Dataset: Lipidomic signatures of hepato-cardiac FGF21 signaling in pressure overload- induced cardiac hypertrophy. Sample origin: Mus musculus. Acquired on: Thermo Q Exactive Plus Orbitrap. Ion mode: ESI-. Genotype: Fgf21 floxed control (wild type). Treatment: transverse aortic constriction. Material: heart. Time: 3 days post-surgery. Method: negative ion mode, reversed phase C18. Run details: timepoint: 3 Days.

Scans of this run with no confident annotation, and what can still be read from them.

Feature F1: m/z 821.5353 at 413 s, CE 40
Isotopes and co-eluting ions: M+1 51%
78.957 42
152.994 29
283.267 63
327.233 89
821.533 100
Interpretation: Ion formula probably C46H78O10P-.

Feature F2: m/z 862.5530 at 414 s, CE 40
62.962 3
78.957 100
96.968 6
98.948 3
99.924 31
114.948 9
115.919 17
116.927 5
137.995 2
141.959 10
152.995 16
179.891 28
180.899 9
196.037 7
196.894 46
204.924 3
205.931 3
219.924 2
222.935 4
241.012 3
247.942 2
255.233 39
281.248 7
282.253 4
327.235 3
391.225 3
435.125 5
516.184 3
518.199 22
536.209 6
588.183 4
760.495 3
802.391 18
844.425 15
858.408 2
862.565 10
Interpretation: Ion formula probably C45H82O13P-. What was isolated is the M+1 isotope of that ion. The spectrum may be mixed.

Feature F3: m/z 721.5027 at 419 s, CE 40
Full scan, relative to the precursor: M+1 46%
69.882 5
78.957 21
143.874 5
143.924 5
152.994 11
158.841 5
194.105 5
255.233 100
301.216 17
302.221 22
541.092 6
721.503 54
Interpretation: Lipid PE O-36:6 (C41H72NO7P, [M-H]-); chains and positions are not fixed. What was isolated is the M+1 isotope of that ion.
